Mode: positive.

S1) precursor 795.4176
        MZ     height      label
  141.0182         32  C6H5O4+
  159.0275         23  C6H7O5+
  191.1788         44  C14H23+
  203.1794         46  C15H23+
  249.1845         19 C16H25O2+
  263.0396         23 C9H11O9+
  281.0487         19 C9H13O10+
  339.0548         20 C11H15O12+
  439.3574        100
  440.3630         27
Annotation: Tentative composition C41H63O15+. Estimated probability 0.90. RT 409 s.

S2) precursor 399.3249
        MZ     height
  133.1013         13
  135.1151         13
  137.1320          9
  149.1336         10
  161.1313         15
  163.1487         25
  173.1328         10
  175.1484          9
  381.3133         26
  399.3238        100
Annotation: Composition C27H43O2+; not identified further. RT 431 s.

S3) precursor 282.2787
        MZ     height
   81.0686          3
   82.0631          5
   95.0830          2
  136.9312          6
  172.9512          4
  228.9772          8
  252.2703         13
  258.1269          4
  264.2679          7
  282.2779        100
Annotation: Likely formula C18H35NO ([M+H]+, ion C18H36NO+). RT 415 s.

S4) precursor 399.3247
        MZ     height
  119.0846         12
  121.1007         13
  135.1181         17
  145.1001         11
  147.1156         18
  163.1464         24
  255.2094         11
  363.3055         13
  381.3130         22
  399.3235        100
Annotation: Composition C27H43O2+; not identified further. RT 432 s.

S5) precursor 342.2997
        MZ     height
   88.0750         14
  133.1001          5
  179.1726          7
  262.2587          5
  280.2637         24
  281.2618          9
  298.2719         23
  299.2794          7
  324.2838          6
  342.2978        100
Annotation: Composition C20H40NO3+; not identified further. RT 417 s.

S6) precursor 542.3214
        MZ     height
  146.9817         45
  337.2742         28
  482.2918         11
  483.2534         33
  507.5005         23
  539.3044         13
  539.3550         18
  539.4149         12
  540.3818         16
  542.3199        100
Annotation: Composition C26H50NNaO7P+; not identified further. This scan alone may not settle the call. RT 426 s.

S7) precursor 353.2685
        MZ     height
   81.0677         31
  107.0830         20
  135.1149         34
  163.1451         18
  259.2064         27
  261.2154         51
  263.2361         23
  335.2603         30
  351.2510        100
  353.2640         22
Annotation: Composition C21H37O4+; not identified further. RT 415 s.

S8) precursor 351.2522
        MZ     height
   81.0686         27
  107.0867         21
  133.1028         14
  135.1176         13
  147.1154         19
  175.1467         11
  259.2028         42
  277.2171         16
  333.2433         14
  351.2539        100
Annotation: No confident match or formula. RT 418 s.

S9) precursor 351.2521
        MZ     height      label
  119.0842          8   C9H11+
  133.1001          8  C10H13+
  135.1172          9
  147.1157          7  C11H15+
  163.1478          7  C12H19+
  241.1937          7  C18H25+
  259.2054         24 C18H27O+ loss of C3H8O3
  261.2220         11
  277.2165          8
  351.2521        100 C21H35O4+ precursor
Annotation: Likely formula C21H34O4 ([M+H]+, ion C21H35O4+). Estimated probability 0.83. RT 417 s.

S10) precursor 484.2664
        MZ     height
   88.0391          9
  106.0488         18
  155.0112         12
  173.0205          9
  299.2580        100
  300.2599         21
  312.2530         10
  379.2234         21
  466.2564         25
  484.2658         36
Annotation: Composition C21H43NO9P+; not identified further. RT 412 s.

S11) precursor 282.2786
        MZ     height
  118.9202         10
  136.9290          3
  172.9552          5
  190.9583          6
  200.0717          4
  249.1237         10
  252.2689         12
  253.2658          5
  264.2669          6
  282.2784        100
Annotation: Tentative composition C18H36NO+. RT 416 s.

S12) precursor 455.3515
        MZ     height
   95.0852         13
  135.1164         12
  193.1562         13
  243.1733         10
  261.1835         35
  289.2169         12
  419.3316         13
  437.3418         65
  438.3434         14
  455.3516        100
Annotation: Likely formula C30H46O3 ([M+H]+, ion C30H47O3+). RT 420 s.

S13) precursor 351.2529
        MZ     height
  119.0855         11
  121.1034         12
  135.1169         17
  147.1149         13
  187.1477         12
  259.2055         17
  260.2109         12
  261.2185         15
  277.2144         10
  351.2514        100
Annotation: Composition C21H35O4+; not identified further. RT 416 s.

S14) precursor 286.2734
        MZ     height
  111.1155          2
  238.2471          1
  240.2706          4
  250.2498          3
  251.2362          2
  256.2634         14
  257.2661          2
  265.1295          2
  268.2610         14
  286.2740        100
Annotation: Composition C17H36NO2+; not identified further. This scan alone may not settle the call. RT 416 s.

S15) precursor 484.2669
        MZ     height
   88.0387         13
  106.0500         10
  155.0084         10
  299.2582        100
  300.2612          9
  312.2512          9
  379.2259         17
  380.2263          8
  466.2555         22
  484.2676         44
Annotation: Composition C21H43NO9P+; not identified further. RT 413 s.

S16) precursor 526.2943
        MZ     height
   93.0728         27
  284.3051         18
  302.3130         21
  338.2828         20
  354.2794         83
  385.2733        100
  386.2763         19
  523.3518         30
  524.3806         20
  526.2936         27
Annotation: Losses from the precursor: C2H8NO4P to 385.2733. RT 428 s.

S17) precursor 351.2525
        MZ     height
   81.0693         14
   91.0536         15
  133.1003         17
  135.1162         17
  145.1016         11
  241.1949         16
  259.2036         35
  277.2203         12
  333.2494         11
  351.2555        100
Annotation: Candidate ion formulas, none certain: C21H35O4+ (score 0.63, explains 50%). If right, neutral C21H34O4, [M+H]+. Assuming C21H35O4+: main product ions: 259.2036 C18H27O+, 241.1949 C18H25+, 135.1162 C10H15+, 133.1003 C10H13+, 91.0536 C7H7+, 81.0693 C6H9+. RT 427 s.

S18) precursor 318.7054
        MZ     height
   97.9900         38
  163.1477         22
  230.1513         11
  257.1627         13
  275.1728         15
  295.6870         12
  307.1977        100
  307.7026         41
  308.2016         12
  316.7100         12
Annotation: Unknown. RT 432 s.

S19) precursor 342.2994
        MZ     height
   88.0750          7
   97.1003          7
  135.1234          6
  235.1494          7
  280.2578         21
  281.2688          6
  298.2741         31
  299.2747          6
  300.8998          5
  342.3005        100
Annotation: Tentative composition C20H40NO3+. RT 419 s.

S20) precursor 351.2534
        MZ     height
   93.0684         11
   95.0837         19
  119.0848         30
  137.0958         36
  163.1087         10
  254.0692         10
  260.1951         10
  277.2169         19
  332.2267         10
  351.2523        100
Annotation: Composition C21H35O4+; not identified further. This scan alone may not settle the call. RT 428 s.

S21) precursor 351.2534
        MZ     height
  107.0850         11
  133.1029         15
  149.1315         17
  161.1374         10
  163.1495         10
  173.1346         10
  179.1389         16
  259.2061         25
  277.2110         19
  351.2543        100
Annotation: Low-mass fragments fit 149.1315 C11H17+, 107.0850 C8H11+. RT 425 s.

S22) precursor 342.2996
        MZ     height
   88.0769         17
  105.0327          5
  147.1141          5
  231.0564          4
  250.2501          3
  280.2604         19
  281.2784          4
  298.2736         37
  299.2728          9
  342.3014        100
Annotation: Unknown. RT 418 s.

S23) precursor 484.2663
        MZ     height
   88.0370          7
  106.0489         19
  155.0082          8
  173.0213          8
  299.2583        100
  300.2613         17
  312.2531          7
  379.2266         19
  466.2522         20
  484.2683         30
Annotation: Tentative composition C21H43NO9P+. This scan alone may not settle the call. RT 410 s.

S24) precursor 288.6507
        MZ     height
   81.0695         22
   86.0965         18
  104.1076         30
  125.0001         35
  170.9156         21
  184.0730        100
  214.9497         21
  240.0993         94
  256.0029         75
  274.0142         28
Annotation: Low-mass fragments fit 86.0965 C5H12N+, 81.0695 C6H9+. RT 434 s.

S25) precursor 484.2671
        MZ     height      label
   88.0386         10 C3H6NO2+
  106.0493         14 C3H8NO3+
  155.0105          7 C3H8O5P+
  173.0207          9 C3H10O6P+
  299.2575        100 C18H35O3+
  300.2604         15
  312.2536         10
  379.2254         18
  466.2578         17
  484.2670         28 C21H43NO9P+ precursor
Annotation: A weak lead: LPS 15:0, C21H42NO9P, [M+H]+. Estimated probability 0.54. RT 420 s.

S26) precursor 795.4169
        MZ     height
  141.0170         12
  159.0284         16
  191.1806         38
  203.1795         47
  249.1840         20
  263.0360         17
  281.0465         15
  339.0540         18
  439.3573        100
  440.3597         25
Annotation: Tentative composition C41H63O15+. This scan alone may not settle the call. RT 410 s.

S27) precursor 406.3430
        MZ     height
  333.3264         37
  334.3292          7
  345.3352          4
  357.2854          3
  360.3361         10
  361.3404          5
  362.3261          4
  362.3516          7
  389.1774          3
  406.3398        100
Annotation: Tentative composition C24H44N3O2+. This scan alone may not settle the call. RT 418 s.

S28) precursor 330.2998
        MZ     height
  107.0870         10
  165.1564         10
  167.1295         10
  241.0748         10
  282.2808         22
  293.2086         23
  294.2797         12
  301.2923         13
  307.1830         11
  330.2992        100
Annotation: Tentative composition C19H40NO3+. RT 428 s.

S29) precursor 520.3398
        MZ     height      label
  124.9988          4 C2H6O4P+
  184.0728        100 C5H15NO4P+
  185.0757          5
  520.3394         70 C26H51NO7P+ precursor
Annotation: Likely the lipid LPC 18:2 (C26H50NO7P, [M+H]+). Estimated probability 0.84. RT 426 s.

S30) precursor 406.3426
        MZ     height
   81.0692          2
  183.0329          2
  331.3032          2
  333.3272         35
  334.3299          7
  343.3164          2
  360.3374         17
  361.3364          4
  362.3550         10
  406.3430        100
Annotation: Losses from the precursor: CH2O2 to 360.3374. Low-mass fragments fit 81.0692 C6H9+. RT 416 s.

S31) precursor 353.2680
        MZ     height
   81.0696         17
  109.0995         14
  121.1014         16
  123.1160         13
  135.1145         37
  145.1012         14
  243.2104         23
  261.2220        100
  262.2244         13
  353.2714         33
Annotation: Composition C21H37O4+; not identified further. RT 412 s.

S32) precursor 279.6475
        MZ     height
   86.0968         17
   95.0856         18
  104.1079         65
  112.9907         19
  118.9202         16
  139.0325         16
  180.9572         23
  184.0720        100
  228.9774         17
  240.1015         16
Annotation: No annotation. RT 433 s.

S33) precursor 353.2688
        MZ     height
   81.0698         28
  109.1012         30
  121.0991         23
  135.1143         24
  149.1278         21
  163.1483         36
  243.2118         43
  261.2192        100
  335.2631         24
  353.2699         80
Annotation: Low-mass fragments fit 149.1278 C6H17N2O2+, 109.1012 C8H13+, 81.0698 C6H9+. RT 413 s.

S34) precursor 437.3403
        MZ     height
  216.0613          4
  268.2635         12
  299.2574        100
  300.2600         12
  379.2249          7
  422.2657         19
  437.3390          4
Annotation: Composition C30H45O2+; not identified further. This ion alone may not settle the call. Much of the strong signal is not assigned to this ion. RT 420 s.

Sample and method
Source: Mus musculus
Instrument: maXis
Sample metadata: health: autism spectrum disorder model
Dataset: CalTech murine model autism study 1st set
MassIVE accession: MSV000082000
